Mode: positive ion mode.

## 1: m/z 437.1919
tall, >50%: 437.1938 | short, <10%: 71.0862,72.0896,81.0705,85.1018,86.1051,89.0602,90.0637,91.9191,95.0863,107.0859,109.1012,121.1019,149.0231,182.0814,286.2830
Low-mass fragments fit 109.1012 C8H13+, 107.0859 C8H11+, 89.0602 C4H9O2+. Possible markers: 89.0602 (polyethylene glycol unit). tR 14.9 min.

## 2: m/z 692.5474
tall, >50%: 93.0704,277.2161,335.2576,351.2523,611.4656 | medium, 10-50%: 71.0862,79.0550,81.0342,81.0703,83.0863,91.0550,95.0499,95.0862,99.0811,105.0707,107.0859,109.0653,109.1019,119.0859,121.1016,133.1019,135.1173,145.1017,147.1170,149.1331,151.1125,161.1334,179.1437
Low-mass fragments fit 107.0859 C8H11+, 93.0704 C7H9+, 81.0703 C6H9+. tR 14.6 min.

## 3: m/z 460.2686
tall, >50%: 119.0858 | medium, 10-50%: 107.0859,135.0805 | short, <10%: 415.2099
Candidate ion formulas, none certain: C26H38NO6+, score 0.60. Under C26H38NO6+: fragments: 135.0805 C9H11O+, 119.0858 C9H11+, 107.0859 C8H11+. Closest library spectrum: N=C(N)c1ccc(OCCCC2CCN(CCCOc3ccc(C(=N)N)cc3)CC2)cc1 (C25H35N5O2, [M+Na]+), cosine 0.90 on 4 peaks; too weak to name it. tR 14.5 min.

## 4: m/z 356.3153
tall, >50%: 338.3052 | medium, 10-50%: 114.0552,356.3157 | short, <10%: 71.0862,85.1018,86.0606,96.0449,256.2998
Precursor loses H2O to 338.3052. Assigned ions: 338.3052 C21H40NO2+, 256.2998 C17H38N+, 114.0552 C5H8NO2+. Tentatively 4-[hexadecyl(methyl)amino]-4-oxobutanoic acid, CCCCCCCCCCCCCCCCN(C)C(=O)CCC(=O)O or a related isomer (C21H41NO3, [M+H]+). Likely class: Fatty Acyls. Estimated probability 0.68. tR 14.7 min.
Candidates for C21H41NO3 [M+H]+, with the chance of each: 68% 4-[hexadecyl(methyl)amino]-4-oxobutanoic acid, CCCCCCCCCCCCCCCCN(C)C(=O)CCC(=O)O | 3% CCCCCCCCCCCCCCCCCNC(=O)CCC(=O)O (in silico) | 29% other

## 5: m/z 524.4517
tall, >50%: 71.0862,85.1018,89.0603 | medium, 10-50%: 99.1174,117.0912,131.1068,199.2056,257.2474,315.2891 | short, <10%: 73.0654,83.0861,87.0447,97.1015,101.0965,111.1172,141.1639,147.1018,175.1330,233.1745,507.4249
Tentatively CCCCCCCCCCCCOCC(C)OCC(C)OCC(C)OCC(C)OCCOCCO or a related isomer (C28H58O7, [M+NH4]+). Likely class: Organooxygen compounds. Estimated probability 0.51. tR 14.6 min.

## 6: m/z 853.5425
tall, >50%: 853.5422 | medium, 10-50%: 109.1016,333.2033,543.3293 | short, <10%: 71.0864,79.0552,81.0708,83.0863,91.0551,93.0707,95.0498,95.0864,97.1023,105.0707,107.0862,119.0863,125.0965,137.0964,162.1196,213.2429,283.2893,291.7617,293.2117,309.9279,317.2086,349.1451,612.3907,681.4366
Low-mass fragments fit 137.0964 C9H13O+, 125.0965 C8H13O+, 109.1016 C8H13+. tR 14.4 min.

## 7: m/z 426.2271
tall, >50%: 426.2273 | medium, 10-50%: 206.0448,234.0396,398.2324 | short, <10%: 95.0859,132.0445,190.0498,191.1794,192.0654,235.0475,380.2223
Precursor loses CO to 398.2324. Peaks explained: 398.2324 C24H32NO4+, 234.0396 C11H8NO5+. Tentative composition C25H32NO5+. Estimated probability 0.87. tR 14.7 min.

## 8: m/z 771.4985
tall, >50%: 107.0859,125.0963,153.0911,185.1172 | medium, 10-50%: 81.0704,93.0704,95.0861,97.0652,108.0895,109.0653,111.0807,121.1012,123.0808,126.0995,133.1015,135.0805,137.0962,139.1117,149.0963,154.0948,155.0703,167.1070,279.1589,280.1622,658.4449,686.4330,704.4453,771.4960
Low-mass fragments fit 125.0963 C8H13O+, 123.0808 C8H11O+, 107.0859 C8H11+. tR 14.9 min.

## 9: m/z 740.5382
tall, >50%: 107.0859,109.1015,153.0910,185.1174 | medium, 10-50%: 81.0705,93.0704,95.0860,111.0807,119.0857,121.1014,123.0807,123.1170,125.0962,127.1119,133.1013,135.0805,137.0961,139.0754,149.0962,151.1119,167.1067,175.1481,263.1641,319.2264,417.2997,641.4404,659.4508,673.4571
Low-mass fragments fit 125.0962 C8H13O+, 109.1015 C8H13+, 107.0859 C8H11+. tR 14.6 min.

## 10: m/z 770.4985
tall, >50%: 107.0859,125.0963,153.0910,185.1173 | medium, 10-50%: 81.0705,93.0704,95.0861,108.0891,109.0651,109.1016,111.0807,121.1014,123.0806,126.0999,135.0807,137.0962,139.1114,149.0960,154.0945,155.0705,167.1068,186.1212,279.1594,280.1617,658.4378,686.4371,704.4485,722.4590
Low-mass fragments fit 125.0963 C8H13O+, 123.0806 C8H11O+, 107.0859 C8H11+. tR 14.9 min.

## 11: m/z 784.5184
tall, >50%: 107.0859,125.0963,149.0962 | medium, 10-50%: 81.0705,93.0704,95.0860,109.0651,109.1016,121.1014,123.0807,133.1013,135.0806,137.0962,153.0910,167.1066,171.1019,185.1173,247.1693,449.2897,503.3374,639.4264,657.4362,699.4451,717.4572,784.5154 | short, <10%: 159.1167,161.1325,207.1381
Assigned ions: 153.0910 C9H13O2+, 149.0962 C10H13O+, 135.0806 C9H11O+, 125.0963 C8H13O+, 123.0807 C8H11O+, 107.0859 C8H11+. Tentatively COC1CC(CC2CCC(C)C(C(C)C(=O)O)O2)OC2(OC(C)(C3CCC(C)(C4OC(C5OC(O)(COC(C)=O)C(C)CC5C)CC4C)O3)CC2C)C1C or a related isomer (C42H70O12, [M+NH4]+). Estimated probability 0.52. tR 14.7 min.
Candidates for C42H70O12 [M+NH4]+, with the chance of each: 39% COC1CC(CC2CCC(C)C(C(C)C(=O)O)O2)OC2(OC(C)(C3CCC(C)(C4OC(C5OC(O)(COC(C)=O)C(C)CC5C)CC4C)O3)CC2C)C1C | 61% other

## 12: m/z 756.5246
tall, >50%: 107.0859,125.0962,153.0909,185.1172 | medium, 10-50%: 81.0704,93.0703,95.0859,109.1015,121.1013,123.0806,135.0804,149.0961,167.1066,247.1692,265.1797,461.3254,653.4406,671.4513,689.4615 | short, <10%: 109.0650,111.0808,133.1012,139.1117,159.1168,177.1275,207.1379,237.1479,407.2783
Main product ions: 185.1172 C10H17O3+, 153.0909 C9H13O2+, 125.0962 C8H13O+, 107.0859 C8H11+. Ion C41H74NO11+, likely [M+NH4]+ of C41H70O11; structure open. Estimated probability 1.00. tR 14.8 min.
Candidates for C41H70O11 [M+NH4]+, with the chance of each: 8% COC1CC(CC2CCC(C)C(C(C)C(=O)O)O2)OC2(OC(C)(C3CCC(C)(C4OC(C5OC(CO)(OC)C(C)CC5C)CC4C)O3)CC2C)C1C | 4% COCC1(O)OC(C2CC(C)C(C3(C)CCC(C4(C)CC(C)C5(OC(CC6CCC(C)C(C(C)C(=O)O)O6)CC(OC)C5C)O4)O3)O2)C(C)CC1C | 4% COC(=O)C(C)C1OC(CC2CC(OC)C(C)C3(O2)OC(C)(C2CCC(C)(C4OC(C5OC(O)(CO)C(C)CC5C)CC4C)O2)CC3C)CCC1C (in silico) | 4% COC1CC(CC(O)CCC(C)C=C(C)C(=O)O)OC2(OC(C)(C3CCC(C)(C4OC(C5OC(OC)(OC)C(C)CC5C)CC4C)O3)CC2C)C1C | 80% other

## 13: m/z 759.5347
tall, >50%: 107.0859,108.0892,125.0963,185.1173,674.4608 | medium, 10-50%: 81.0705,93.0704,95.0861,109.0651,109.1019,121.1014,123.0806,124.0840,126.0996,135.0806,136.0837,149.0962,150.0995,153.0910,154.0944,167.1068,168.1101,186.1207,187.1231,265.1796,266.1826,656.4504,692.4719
Low-mass fragments fit 149.0962 C10H13O+, 125.0963 C8H13O+, 107.0859 C8H11+. tR 14.8 min.

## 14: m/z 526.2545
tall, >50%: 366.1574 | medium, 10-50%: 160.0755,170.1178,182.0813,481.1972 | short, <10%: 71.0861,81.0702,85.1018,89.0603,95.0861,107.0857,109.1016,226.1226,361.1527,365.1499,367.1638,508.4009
Precursor loses C2H7N to 481.1972. Low-mass fragments fit 170.1178 C9H16NO2+, 160.0755 C10H10NO+, 89.0603 C4H9O2+. Candidate ion formulas, none certain: C28H36N3O7+, score 0.41. tR 14.6 min.

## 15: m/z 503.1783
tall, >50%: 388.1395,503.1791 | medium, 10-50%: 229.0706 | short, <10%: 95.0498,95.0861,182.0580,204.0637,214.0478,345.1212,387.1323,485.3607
Tentative composition C26H28N2NaO7+. Another ion of the same compound would help confirm this. Estimated probability 0.73. tR 14.6 min.

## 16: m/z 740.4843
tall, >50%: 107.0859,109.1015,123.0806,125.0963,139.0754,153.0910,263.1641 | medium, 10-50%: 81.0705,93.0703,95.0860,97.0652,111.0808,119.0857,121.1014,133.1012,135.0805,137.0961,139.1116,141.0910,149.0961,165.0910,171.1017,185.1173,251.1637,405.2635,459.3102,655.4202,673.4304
Low-mass fragments fit 123.0806 C8H11O+, 109.1015 C8H13+, 107.0859 C8H11+. Candidate ion formulas, none certain: C42H66N3O8+, score 0.20; C40H71NO9P+, score 0.18. tR 14.9 min.

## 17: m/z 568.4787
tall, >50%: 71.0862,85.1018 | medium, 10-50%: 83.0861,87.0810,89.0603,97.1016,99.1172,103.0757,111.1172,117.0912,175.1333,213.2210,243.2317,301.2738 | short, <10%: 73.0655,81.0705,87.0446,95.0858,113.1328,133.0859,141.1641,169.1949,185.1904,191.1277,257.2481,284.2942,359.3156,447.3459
Main product ions: 301.2738 C18H37O3+, 85.1018 C6H13+, 71.0862 C5H11+. Tentatively CCCCCCCCCCCCOCC(C)OCC(C)OCC(C)OCC(C)OCCOCCOCCO or a related isomer (C30H62O8, [M+NH4]+). Likely class: Organooxygen compounds. Estimated probability 0.51. tR 14.4 min.

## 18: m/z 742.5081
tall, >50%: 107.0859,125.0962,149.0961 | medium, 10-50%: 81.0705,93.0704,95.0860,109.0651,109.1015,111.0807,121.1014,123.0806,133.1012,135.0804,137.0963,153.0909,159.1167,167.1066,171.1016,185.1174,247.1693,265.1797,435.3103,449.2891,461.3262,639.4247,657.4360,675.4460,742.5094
Fragment formulas: 657.4360 C39H61O8+, 153.0909 C9H13O2+, 149.0961 C10H13O+, 125.0962 C8H13O+, 123.0806 C8H11O+, 107.0859 C8H11+. Tentatively Nigericin, COC1CC(CC2CCC(C)C(C(C)C(=O)O)O2)OC2(OC(C)(C3CCC(C)(C4OC(C5OC(O)(CO)C(C)CC5C)CC4C)O3)CC2C)C1C (C40H68O11, [M+NH4]+). Estimated probability 0.53. tR 14.6 min.
Candidates for C40H68O11 [M+NH4]+, with the chance of each: 53% Nigericin, COC1CC(CC2CCC(C)C(C(C)C(=O)O)O2)OC2(OC(C)(C3CCC(C)(C4OC(C5OC(O)(CO)C(C)CC5C)CC4C)O3)CC2C)C1C | 12% Abierixin, COC1CC(CC(O)CCC(C)C=C(C)C(=O)O)OC2(OC(C)(C3CCC(C)(C4OC(C5OC(O)(CO)C(C)CC5C)CC4C)O3)CC2C)C1C | 4% CC1CC(C)C(O)(CO)OC1C1CC(C)C(C2(C)CCC(C3(C)CC(C)C4(OC(CC5CCC(C)C(C(C)C(=O)O)O5)CC(CO)C4C)O3)O2)O1 | 31% other

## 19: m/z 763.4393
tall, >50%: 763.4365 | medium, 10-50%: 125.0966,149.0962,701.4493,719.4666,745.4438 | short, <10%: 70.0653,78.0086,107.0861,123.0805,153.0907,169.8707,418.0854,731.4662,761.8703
Low-mass fragments fit 149.0962 C10H13O+, 125.0966 C8H13O+, 123.0805 C8H11O+. tR 14.5 min.

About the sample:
Instrument: Q Exactive
Medium: YMS
Run type: medium control
Extract: methanol
Study: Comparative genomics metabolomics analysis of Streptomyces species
Tags: Clavulanic acid, Streptomyces, Microbial metabolomics
